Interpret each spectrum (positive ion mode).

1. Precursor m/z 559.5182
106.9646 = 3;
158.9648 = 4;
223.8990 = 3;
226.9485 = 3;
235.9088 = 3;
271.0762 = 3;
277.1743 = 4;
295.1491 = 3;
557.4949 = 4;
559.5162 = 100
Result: Tentative composition C34H68N2NaO2+. Another ion of the same compound would help confirm this. Retention time: 14.5 min.

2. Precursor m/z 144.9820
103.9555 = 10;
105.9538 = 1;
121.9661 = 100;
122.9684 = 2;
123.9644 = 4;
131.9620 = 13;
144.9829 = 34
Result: Reads as inorganic or metal-containing ion. Estimated probability 0.80. Retention time: 14.5 min.

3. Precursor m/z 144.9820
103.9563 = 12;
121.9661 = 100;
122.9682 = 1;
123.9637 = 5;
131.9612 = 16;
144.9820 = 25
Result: Reads as inorganic or metal-containing ion. Estimated probability 0.80. Retention time: 14.6 min.

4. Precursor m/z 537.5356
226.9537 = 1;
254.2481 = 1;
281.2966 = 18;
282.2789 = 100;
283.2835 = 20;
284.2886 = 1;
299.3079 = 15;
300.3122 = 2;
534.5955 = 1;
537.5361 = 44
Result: Tentatively N-[2-(hexadecanoylamino)ethyl]hexadecanamide, CCCCCCCCCCCCCCCC(=O)NCCNC(=O)CCCCCCCCCCCCCCC or a related isomer (C34H68N2O2, [M+H]+). Likely class: Fatty Acyls. Estimated probability 0.68. Retention time: 14.6 min.
Peak assignments: 281.2966 = C18H37N2+ | 282.2789 = C18H36NO+ | 537.5361 = C34H69N2O2+ precursor
Chance of each structure for C34H68N2O2 [M+H]+: N-[2-(hexadecanoylamino)ethyl]hexadecanamide, CCCCCCCCCCCCCCCC(=O)NCCNC(=O)CCCCCCCCCCCCCCC (68%) | not listed (32%)

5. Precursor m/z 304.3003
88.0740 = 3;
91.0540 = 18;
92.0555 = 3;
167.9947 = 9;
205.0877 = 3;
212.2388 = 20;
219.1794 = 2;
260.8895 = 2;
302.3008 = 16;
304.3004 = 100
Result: The ion is C21H38N+. Retention time: 14.7 min.

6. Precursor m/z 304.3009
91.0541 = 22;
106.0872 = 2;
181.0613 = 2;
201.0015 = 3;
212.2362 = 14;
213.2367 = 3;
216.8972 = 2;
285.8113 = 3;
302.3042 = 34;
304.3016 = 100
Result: The ion is C21H38N+. This scan alone may not settle the call. Retention time: 14.7 min.

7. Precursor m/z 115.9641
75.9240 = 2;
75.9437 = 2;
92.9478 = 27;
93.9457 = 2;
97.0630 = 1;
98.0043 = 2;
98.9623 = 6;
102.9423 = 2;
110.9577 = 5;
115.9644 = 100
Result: Reads as inorganic or metal-containing ion. Estimated probability 0.80. Retention time: 14.7 min.

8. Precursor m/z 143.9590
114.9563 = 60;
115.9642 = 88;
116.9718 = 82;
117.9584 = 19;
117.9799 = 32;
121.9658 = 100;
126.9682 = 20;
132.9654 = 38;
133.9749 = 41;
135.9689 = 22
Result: Reads as inorganic or metal-containing ion. Estimated probability 0.80. Retention time: 14.7 min.

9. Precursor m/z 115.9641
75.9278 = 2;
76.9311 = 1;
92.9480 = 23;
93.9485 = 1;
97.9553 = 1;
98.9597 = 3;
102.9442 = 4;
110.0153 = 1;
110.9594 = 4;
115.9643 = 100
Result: Reads as inorganic or metal-containing ion. Estimated probability 0.80. Retention time: 14.7 min.

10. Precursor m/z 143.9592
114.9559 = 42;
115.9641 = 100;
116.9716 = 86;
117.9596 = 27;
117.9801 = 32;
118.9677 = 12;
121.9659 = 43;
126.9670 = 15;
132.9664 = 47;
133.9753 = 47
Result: Reads as inorganic or metal-containing ion. Estimated probability 0.80. Retention time: 14.7 min.

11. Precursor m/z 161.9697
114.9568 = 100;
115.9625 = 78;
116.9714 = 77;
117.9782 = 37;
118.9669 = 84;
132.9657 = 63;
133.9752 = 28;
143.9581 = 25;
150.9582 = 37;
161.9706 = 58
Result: Reads as inorganic or metal-containing ion. Estimated probability 0.80. Retention time: 14.7 min.

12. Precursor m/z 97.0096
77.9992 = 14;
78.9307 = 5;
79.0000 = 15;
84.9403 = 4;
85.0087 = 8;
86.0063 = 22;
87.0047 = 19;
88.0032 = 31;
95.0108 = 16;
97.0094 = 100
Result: Tentative composition C2H3F2O2+. Retention time: 14.7 min.

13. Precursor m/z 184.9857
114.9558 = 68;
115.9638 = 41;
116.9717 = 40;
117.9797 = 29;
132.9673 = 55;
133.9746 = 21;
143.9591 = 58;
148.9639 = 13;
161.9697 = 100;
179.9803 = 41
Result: Reads as inorganic or metal-containing ion. Estimated probability 0.80. Retention time: 14.7 min.

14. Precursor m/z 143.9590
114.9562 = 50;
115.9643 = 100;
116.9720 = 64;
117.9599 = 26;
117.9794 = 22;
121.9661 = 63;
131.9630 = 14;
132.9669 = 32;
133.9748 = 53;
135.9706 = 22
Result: Reads as inorganic or metal-containing ion. Estimated probability 0.80. Retention time: 14.7 min.

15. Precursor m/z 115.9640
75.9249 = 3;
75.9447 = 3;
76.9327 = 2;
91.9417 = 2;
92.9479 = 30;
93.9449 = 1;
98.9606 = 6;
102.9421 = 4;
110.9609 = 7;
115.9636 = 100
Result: Reads as inorganic or metal-containing ion. Estimated probability 0.80. Retention time: 14.8 min.

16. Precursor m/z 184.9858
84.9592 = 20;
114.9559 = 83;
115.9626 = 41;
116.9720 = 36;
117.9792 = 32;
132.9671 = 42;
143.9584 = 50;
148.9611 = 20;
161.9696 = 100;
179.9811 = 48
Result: Reads as inorganic or metal-containing ion. Estimated probability 0.80. Retention time: 14.8 min.

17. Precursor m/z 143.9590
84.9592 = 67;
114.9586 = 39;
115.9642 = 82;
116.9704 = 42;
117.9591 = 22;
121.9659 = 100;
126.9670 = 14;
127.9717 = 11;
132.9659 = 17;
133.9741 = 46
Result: Reads as inorganic or metal-containing ion. Estimated probability 0.80. Retention time: 14.8 min.

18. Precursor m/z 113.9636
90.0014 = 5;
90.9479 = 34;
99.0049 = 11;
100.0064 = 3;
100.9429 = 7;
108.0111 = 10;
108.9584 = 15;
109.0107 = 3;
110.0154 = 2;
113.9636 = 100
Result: Reads as inorganic or metal-containing ion. Estimated probability 0.80. Retention time: 14.8 min.

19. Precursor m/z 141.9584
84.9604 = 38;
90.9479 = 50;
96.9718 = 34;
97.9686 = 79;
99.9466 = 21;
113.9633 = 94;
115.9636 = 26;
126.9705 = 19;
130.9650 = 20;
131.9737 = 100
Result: Reads as inorganic or metal-containing ion. Estimated probability 0.80. Retention time: 14.8 min.

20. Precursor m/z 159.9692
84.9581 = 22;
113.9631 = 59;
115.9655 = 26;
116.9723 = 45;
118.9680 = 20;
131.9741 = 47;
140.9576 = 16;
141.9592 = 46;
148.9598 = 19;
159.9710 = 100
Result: Reads as inorganic or metal-containing ion. Estimated probability 0.65. Retention time: 14.8 min.

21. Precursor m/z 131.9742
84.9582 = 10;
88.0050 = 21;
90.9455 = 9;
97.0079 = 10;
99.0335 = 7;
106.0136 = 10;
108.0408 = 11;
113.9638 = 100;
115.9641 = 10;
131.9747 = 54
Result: Reads as inorganic or metal-containing ion. This scan alone may not settle the call. Estimated probability 0.78. Retention time: 14.8 min.

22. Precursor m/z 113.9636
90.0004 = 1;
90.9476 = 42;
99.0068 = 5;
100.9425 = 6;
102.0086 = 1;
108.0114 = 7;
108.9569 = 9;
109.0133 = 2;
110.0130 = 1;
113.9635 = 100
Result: Reads as inorganic or metal-containing ion. Estimated probability 0.80. Retention time: 14.8 min.

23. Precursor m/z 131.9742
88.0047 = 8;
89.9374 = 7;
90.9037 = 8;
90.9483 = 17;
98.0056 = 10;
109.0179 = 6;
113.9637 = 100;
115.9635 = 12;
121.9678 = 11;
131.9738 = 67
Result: Reads as inorganic or metal-containing ion. Estimated probability 0.80. Retention time: 14.8 min.

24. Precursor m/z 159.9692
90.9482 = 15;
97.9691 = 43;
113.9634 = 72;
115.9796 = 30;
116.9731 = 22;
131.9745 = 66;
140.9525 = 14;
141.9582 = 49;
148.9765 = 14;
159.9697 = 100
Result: Reads as inorganic or metal-containing ion. Estimated probability 0.65. Retention time: 14.8 min.

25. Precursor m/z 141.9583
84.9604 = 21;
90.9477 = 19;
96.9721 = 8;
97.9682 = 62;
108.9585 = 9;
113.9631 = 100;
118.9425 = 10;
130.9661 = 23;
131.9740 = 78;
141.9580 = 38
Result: Reads as inorganic or metal-containing ion. Estimated probability 0.80. Retention time: 14.8 min.

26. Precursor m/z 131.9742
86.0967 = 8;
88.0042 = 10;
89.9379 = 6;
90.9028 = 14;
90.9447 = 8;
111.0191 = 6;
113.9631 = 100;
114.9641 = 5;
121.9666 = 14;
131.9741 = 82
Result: Tentative composition C3H2NO3S+. This scan alone may not settle the call. Retention time: 14.8 min.

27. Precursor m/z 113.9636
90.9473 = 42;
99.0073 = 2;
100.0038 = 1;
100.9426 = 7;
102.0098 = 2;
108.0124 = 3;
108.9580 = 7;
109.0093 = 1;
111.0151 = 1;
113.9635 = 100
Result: Reads as inorganic or metal-containing ion. Estimated probability 0.80. Retention time: 14.8 min.

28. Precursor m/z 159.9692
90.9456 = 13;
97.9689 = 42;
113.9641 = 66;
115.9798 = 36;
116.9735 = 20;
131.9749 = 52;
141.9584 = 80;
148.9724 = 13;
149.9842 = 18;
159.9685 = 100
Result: Reads as inorganic or metal-containing ion. Estimated probability 0.80. Retention time: 14.9 min.

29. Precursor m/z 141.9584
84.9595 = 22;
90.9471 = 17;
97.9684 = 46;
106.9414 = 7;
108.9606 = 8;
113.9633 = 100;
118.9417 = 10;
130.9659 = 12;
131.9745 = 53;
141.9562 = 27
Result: Reads as inorganic or metal-containing ion. Estimated probability 0.80. Retention time: 14.9 min.

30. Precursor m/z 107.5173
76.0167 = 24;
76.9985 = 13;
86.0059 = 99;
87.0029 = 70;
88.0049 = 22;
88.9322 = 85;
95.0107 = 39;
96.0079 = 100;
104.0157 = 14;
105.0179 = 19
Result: Unknown. Retention time: 14.9 min.

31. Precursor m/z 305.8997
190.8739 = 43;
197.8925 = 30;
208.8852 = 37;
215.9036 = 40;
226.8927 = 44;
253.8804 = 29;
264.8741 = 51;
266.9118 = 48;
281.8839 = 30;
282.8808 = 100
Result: Reads as inorganic or metal-containing ion. Estimated probability 0.65. Retention time: 14.9 min.

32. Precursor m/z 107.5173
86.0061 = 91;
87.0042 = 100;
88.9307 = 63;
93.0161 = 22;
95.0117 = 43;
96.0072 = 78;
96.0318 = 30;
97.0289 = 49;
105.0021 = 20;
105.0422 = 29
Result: Unknown. Retention time: 14.9 min.

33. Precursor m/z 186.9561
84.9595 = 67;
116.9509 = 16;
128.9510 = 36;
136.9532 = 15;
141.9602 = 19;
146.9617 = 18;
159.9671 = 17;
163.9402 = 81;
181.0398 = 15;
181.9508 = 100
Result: Reads as inorganic or metal-containing ion. Estimated probability 0.80. Retention time: 14.9 min.

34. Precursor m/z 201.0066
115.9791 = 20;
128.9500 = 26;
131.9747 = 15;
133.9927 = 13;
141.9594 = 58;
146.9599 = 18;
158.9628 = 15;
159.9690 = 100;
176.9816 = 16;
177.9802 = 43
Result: Reads as inorganic or metal-containing ion. Estimated probability 0.80. Retention time: 14.9 min.

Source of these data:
Instrument: maXis 4G
Sample metadata: run type: blank
Dataset: Nobel twin study blood plasma
Accession: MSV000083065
